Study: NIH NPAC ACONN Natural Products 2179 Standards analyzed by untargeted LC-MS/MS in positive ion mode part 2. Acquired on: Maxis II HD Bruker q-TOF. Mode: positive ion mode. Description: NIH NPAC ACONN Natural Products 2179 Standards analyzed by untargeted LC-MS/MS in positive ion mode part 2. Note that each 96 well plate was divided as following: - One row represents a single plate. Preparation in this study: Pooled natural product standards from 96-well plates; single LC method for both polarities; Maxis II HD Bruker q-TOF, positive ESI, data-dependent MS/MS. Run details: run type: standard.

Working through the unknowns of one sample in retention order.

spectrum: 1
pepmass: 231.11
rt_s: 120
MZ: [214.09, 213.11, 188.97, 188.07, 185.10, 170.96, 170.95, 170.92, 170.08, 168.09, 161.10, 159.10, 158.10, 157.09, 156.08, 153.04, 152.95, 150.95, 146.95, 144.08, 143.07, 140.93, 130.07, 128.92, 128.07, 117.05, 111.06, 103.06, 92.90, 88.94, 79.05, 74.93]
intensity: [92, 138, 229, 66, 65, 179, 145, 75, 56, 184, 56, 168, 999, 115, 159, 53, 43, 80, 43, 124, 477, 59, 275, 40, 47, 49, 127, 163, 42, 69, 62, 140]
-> Best ion formula, uncertain: C13H15N2O2+.
Candidates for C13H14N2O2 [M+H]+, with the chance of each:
  Tetrahydroharman-3-carboxylic acid, CC1NC(C(=O)O)Cc2c1[nH]c1ccccc21, p=0.14
  N-[2-(2-methyl-1H-indol-3-yl)ethyl]-2-oxoacetamide, Cc1[nH]c2ccccc2c1CCNC(=O)C=O, p=0.06
  other, p=0.80

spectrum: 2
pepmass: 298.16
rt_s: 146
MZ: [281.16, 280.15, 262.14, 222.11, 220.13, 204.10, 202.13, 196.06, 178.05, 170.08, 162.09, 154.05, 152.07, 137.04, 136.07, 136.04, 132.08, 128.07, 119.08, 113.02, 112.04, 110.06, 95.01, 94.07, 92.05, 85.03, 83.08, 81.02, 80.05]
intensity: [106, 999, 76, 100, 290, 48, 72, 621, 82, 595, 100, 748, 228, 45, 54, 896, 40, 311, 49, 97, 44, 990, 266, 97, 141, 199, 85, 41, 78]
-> Best ion formula, uncertain: C15H24NO5+.

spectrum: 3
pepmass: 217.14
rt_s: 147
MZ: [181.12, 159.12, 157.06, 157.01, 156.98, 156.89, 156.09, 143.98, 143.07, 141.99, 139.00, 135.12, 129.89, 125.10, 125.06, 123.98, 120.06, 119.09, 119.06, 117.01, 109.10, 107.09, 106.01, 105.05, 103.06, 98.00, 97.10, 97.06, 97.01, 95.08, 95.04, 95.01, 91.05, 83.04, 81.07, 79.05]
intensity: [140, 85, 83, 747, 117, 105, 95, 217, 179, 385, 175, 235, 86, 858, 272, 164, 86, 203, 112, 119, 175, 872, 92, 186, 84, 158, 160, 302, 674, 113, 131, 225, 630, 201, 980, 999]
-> Best ion formula, uncertain: C11H21O4+.
Candidates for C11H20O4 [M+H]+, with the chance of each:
  CCC(O)CC1CCC(C(C)C(=O)O)O1, p=0.23
  other, p=0.77

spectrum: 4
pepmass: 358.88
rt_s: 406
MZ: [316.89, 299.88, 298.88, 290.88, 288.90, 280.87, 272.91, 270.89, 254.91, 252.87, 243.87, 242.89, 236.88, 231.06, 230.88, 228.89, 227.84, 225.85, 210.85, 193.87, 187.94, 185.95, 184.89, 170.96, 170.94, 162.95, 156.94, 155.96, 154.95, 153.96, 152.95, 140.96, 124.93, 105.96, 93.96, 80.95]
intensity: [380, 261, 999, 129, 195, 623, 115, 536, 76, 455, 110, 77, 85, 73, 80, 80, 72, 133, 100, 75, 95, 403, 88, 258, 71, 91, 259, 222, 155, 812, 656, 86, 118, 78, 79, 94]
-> Likely inorganic or metal-containing ion. A better scan would help confirm this.
